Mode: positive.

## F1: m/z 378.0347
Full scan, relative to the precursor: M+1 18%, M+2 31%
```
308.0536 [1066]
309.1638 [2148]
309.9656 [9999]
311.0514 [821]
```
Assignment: Reads as inorganic or metal-containing ion. This scan alone may not settle the call. RT 2.8 min. Energy setting: 35.

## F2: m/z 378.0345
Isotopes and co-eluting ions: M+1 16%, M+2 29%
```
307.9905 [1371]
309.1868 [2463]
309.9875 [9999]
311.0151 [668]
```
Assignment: Reads as inorganic or metal-containing ion. This scan alone may not settle the call. RT 2.8 min. Energy setting: 35.

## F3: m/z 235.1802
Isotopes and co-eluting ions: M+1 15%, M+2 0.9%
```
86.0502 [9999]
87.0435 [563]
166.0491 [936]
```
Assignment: Ion formula probably C14H23N2O+. This scan alone may not settle the call. Much of the strong signal is not assigned to this ion. RT 2.8 min. Energy setting: 35.

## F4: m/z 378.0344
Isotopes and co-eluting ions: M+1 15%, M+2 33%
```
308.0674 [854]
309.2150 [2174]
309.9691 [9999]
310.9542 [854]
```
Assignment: Reads as inorganic or metal-containing ion. RT 2.9 min. Energy setting: 35.

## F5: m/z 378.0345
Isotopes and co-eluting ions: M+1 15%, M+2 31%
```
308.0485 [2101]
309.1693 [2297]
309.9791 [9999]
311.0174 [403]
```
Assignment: Reads as inorganic or metal-containing ion. This scan alone may not settle the call. RT 2.8 min. Energy setting: 35.

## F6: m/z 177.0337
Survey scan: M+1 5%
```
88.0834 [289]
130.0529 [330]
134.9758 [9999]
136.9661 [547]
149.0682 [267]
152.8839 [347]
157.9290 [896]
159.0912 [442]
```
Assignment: Reads as inorganic or metal-containing ion. RT 2.8 min. Energy setting: 35.

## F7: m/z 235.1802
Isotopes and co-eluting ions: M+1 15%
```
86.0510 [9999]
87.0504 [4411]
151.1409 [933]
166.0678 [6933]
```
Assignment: Ion formula probably C14H23N2O+. This scan alone may not settle the call. Much of the strong signal is not assigned to this ion. RT 2.9 min. Energy setting: 35.

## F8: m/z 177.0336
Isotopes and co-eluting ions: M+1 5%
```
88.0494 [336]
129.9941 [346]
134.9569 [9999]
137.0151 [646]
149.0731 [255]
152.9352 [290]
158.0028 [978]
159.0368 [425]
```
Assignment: Reads as inorganic or metal-containing ion. This scan alone may not settle the call. RT 2.9 min. Energy setting: 35.

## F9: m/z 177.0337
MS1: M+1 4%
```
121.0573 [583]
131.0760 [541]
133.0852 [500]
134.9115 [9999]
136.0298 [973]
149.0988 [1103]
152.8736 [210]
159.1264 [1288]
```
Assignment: Reads as inorganic or metal-containing ion. This scan alone may not settle the call. RT 2.8 min. Energy setting: 35.

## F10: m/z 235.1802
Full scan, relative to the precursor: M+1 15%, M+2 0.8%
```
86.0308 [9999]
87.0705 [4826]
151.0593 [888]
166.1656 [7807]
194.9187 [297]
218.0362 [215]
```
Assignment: Ion formula probably C14H23N2O+. This scan alone may not settle the call. Much of the strong signal is not assigned to this ion. RT 2.9 min. Energy setting: 35.

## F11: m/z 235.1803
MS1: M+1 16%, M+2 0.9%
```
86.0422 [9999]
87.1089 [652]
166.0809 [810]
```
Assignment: Ion formula probably C14H23N2O+. This scan alone may not settle the call. Much of the strong signal is not assigned to this ion. RT 2.8 min. Energy setting: 35.

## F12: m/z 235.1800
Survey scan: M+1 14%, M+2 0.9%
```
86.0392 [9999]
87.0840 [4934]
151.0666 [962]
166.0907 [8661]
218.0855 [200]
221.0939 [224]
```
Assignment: Ion formula probably C14H23N2O+. This scan alone may not settle the call. Much of the strong signal is not assigned to this ion. RT 2.8 min. Energy setting: 35.

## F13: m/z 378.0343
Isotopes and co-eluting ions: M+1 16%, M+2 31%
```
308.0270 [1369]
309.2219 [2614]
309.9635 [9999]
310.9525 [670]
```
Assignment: Reads as inorganic or metal-containing ion. RT 2.9 min. Energy setting: 35.

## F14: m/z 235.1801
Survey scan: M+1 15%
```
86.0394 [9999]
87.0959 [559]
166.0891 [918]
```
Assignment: Ion formula probably C14H23N2O+. This scan alone may not settle the call. Much of the strong signal is not assigned to this ion. RT 2.9 min. Energy setting: 35.

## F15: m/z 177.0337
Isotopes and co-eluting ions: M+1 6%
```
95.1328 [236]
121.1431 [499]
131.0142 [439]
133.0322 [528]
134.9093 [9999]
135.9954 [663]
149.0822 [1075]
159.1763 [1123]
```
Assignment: Reads as inorganic or metal-containing ion. RT 2.8 min. Energy setting: 35.

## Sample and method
Listed for the study as a whole: Jatropha curcas, blank sample
MS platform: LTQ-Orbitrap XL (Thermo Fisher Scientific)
Run details: dev stage: stage 1 (female flower-buds); isolate: KDRI2022_SE15_JC0001; organism: Jatropha curcas
Dataset: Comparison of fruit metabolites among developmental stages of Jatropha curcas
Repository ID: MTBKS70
